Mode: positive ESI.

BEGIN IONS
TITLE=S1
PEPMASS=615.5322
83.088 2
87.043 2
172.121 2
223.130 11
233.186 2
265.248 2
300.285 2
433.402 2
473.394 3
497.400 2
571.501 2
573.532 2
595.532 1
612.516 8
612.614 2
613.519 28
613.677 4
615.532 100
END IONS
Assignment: Ion formula probably C40H71O4+. This scan alone may not settle the call. Elutes at 12.8 min.

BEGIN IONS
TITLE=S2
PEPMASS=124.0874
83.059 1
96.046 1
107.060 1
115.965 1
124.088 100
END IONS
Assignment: Composition C6H10N3+; not identified further. Elutes at 12.8 min.
Fragment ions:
- 83.059 = C4H7N2+ (loss of C2H3N)
- 107.060 = C6H7N2+ (loss of NH3)
- 124.088 = precursor

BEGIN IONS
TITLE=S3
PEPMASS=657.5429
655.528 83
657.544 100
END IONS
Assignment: Composition C40H74NaO5+; not identified further. Elutes at 12.8 min.

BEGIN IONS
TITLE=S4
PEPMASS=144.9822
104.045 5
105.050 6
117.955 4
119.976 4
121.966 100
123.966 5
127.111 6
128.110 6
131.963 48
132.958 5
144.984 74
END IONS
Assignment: Reads as inorganic or metal-containing ion. Elutes at 12.8 min.

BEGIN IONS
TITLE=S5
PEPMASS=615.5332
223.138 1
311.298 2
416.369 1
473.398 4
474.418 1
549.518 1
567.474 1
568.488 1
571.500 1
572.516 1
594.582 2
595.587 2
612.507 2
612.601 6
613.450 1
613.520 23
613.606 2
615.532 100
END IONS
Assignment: Ion formula probably C40H71O4+. This scan alone may not settle the call. Elutes at 12.9 min.

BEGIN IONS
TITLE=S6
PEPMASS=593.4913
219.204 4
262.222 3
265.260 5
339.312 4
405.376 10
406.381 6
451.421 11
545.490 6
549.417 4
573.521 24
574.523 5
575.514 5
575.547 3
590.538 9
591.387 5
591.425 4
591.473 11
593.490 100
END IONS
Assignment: Precursor loses CH4S to 545.490. Elutes at 12.9 min.

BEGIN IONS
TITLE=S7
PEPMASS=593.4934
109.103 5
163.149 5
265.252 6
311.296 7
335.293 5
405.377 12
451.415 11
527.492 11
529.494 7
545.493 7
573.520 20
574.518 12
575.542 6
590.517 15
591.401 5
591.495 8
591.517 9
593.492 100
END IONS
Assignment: Precursor loses CH4S to 545.493. Low-mass fragments fit 163.149 C12H19+. Elutes at 12.9 min.

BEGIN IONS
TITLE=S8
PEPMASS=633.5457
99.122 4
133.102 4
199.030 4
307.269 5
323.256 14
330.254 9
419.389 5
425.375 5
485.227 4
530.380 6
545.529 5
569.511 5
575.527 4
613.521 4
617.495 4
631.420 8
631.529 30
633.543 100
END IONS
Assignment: Ion formula probably C40H73O5+. Elutes at 12.9 min.

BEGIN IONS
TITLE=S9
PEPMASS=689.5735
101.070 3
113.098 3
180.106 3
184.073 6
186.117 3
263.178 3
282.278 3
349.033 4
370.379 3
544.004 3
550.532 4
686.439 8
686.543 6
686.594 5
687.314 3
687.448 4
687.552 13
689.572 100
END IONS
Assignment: Low-mass fragments fit 113.098 C7H13O+, 101.070 C4H9N2O+. Elutes at 13.0 min.

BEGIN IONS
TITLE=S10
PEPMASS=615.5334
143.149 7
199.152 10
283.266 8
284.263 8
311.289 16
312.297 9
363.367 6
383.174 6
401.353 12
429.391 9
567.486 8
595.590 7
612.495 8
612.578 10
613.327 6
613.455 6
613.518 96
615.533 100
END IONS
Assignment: Ion formula probably C40H71O4+. Elutes at 13.0 min.

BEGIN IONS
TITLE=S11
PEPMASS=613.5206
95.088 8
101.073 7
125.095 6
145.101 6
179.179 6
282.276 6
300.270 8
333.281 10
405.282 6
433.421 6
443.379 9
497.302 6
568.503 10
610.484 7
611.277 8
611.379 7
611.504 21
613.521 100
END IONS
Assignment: Ion formula probably C38H70NaO4+. This ion alone may not settle the call. Elutes at 13.0 min.

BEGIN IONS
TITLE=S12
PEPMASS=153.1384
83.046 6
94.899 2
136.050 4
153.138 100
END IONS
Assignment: Ion formula probably C9H17N2+. This scan alone may not settle the call. Elutes at 12.9 min.

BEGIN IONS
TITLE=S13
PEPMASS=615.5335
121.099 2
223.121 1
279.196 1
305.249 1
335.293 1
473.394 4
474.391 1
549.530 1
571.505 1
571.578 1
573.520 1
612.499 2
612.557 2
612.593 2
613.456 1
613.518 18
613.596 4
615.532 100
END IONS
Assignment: Ion formula probably C40H71O4+. This scan alone may not settle the call. Elutes at 12.8 min.

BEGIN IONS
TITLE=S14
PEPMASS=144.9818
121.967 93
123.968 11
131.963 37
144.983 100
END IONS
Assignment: Reads as inorganic or metal-containing ion. Elutes at 12.8 min.

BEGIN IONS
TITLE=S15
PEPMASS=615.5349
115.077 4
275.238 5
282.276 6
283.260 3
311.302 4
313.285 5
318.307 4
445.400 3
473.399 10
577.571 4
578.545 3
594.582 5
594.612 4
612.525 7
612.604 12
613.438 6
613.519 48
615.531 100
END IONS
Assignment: Ion formula probably C40H71O4+. Elutes at 12.9 min.

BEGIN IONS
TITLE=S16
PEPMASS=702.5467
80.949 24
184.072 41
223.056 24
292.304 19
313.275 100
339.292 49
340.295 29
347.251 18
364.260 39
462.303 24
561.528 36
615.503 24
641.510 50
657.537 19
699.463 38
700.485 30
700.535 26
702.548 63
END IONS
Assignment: Ion formula probably C39H77NO7P+. Class: Glycerophospholipids. Elutes at 13.0 min.
Fragment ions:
- 184.072 = C5H15NO4P+
- 313.275 = C19H37O3+
- 561.528 = C37H69O3+ (loss of C2H8NO4P)
- 702.548 = precursor

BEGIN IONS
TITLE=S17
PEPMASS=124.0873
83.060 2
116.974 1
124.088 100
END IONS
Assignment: Ion formula probably C6H10N3+. This scan alone may not settle the call. Elutes at 12.8 min.
Fragment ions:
- 83.060 = C4H7N2+ (loss of C2H3N)
- 124.088 = precursor

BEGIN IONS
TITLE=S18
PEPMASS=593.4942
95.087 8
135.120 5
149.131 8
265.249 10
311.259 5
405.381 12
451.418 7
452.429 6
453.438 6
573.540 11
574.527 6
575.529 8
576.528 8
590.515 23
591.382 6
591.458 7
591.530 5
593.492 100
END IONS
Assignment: Low-mass fragments fit 95.087 C7H11+. Elutes at 12.9 min.

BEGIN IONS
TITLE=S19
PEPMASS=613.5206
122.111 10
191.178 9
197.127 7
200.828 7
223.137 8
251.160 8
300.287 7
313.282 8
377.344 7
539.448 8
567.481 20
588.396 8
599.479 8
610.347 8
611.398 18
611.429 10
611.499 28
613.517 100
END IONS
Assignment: Ion formula probably C40H69O4+. Elutes at 13.0 min.

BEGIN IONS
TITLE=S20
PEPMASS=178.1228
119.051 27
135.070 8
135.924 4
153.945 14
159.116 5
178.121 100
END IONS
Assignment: Ion formula probably C11H16NO+. This scan alone may not settle the call. Elutes at 12.7 min.

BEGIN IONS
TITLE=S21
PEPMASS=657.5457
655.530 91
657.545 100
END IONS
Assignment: Composition C40H74NaO5+; not identified further. Elutes at 12.8 min.

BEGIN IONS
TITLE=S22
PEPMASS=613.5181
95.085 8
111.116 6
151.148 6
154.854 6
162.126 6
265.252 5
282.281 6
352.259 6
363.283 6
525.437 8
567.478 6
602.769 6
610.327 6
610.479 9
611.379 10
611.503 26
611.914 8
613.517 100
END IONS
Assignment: Ion formula probably C38H70NaO4+. This ion alone may not settle the call. Elutes at 13.1 min.

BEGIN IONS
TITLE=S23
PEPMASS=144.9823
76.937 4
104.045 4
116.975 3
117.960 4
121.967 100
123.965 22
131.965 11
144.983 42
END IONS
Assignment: Reads as inorganic or metal-containing ion. Elutes at 12.8 min.

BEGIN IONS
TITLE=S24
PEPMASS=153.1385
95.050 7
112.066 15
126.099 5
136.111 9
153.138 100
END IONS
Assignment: Ion formula probably C9H17N2+. Elutes at 13.0 min.

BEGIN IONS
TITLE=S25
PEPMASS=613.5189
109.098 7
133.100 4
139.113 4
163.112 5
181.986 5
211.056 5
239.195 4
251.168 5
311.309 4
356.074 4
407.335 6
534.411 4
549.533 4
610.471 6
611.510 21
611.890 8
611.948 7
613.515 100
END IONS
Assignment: Ion formula probably C38H70NaO4+. This ion alone may not settle the call. Elutes at 13.0 min.

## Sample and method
Mass spectrometer: maXis
Run type: blank
Method: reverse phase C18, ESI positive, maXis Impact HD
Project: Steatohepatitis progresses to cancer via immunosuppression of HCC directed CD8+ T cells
